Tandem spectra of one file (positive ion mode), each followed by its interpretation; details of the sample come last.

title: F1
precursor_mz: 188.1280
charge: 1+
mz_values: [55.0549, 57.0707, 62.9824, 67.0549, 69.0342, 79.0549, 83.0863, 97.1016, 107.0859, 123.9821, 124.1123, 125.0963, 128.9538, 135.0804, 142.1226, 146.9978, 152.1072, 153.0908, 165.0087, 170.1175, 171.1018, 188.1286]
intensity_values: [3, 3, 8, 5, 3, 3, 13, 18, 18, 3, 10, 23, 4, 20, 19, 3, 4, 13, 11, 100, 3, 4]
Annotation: [M+H]+ of C9H17NO3; best candidate, uncertain: 9-amino-9-oxononanoic acid, NC(=O)CCCCCCCC(=O)O. Class: Fatty Acyls. tR 215 s. Collision energy 35.
Ranked candidates for C9H17NO3 [M+H]+: 9-amino-9-oxononanoic acid, NC(=O)CCCCCCCC(=O)O (51%); 8-amino-7-oxononanoic acid, CC(N)C(=O)CCCCCC(=O)O (7%); 8-amino-2-methyl-8-oxooctanoic acid, CC(CCCCCC(N)=O)C(=O)O (5%); none of these (37%)
Peak assignments: 188.1286 = C9H18NO3+ (precursor); 170.1175 = C9H16NO2+; 153.0908 = C9H13O2+; 152.1072 = C9H14NO+; 142.1226 = C8H16NO+; 135.0804 = C9H11O+; 125.0963 = C8H13O+; 124.1123 = C8H14N+; 107.0859 = C8H11+; 97.1016 = C7H13+; 83.0863 = C6H11+; 67.0549 = C5H7+

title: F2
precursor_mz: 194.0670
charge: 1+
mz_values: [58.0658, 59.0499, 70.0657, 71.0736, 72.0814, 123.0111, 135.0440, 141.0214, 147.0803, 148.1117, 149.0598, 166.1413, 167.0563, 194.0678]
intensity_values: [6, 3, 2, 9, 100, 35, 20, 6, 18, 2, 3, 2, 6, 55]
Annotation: Best ion formula, uncertain: C7H8N5O2+. The call may need more than this one scan. The spectrum may be mixed. tR 282 s. Collision energy 35.

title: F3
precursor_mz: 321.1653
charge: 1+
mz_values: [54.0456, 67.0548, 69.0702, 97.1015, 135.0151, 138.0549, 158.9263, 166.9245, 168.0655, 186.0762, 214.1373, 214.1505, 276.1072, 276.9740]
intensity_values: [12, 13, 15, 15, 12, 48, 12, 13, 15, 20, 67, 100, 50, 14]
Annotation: Precursor loses C2H7N to 276.1072. By mass alone: 97.1015 C7H13+, 69.0702 C5H9+, 67.0548 C5H7+. tR 266 s. Collision energy 35.

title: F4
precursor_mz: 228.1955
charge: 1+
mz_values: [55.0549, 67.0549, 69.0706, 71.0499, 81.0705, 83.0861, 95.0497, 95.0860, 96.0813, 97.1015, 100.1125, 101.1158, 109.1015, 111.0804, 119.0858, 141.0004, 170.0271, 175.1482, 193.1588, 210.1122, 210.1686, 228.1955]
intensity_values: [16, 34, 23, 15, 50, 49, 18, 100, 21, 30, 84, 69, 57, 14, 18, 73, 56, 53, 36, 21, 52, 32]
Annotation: Tentatively 13-aminotridec-8-enoic acid, NCCCCC=CCCCCCCC(=O)O or a related isomer (C13H25NO2, [M+H]+). tR 134 s. Collision energy 35.
Ranked candidates for C13H25NO2 [M+H]+: 13-aminotridec-8-enoic acid, NCCCCC=CCCCCCCC(=O)O (63%); none of these (37%)
Peak assignments: 228.1955 = C13H26NO2+ (precursor); 193.1588 = C13H21O+; 175.1482 = C13H19+; 119.0858 = C9H11+; 111.0804 = C7H11O+; 109.1015 = C8H13+; 100.1125 = C6H14N+; 97.1015 = C7H13+; 96.0813 = C6H10N+; 95.0860 = C7H11+; 95.0497 = C6H7O+; 83.0861 = C6H11+; 81.0705 = C6H9+; 71.0499 = C4H7O+; 69.0706 = C5H9+; 67.0549 = C5H7+; 55.0549 = C4H7+

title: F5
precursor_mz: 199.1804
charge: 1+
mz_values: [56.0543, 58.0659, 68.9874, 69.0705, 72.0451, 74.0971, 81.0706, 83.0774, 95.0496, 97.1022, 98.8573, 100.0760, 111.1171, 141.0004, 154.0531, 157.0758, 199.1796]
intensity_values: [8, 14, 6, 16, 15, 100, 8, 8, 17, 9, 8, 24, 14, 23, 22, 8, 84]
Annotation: Formula candidates: C11H23N2O+ 0.67. If right, neutral C11H22N2O, [M+H]+. Assuming C11H23N2O+: assigned ions: 111.1171 C8H15+, 100.0760 C5H10NO+, 97.1022 C7H13+, 95.0496 C6H7O+, 81.0706 C6H9+, 74.0971 C4H12N+, 72.0451 C3H6NO+, 69.0705 C5H9+, 58.0659 C3H8N+. The spectrum may be mixed. tR 249 s. Collision energy 35.

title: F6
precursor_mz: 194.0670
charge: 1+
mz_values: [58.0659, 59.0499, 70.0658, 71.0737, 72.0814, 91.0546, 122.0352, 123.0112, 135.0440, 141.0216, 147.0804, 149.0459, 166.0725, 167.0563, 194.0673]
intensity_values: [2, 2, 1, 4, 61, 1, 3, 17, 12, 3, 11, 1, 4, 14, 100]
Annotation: Best ion formula, uncertain: C7H8N5O2+. The call may need more than this one scan. The spectrum may be mixed. tR 257 s. Collision energy 35.

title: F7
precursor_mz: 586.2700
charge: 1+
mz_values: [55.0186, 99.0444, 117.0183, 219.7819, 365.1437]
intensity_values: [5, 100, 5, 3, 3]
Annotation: Best ion formula, uncertain: C24H44NO15+. tR 84 s. Collision energy 35.
Peak assignments: 117.0183 = C4H5O4+; 99.0444 = C5H7O2+; 55.0186 = C3H3O+

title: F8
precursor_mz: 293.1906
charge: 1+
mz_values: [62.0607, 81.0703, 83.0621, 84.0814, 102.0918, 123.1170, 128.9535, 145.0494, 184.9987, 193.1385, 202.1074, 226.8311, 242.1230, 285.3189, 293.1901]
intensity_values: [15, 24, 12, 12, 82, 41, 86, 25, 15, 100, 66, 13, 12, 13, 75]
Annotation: By mass alone: 123.1170 C9H15+, 102.0918 C5H12NO+, 84.0814 C5H10N+, 81.0703 C6H9+, 62.0607 C2H8NO+. tR 72 s. Collision energy 35.

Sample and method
Acquired on: Q Exactive
Sample: dose: 90 nM; treatment: 13C7,15N-labelled homarine; method: HILIC positive mode DDA; material: marine particulate matter on filter; latitude and longitude as deposited: 48.15 N, 123.01 W; time: 48 hours; setting: Puget Sound seawater, 8 m depth, summer
Project: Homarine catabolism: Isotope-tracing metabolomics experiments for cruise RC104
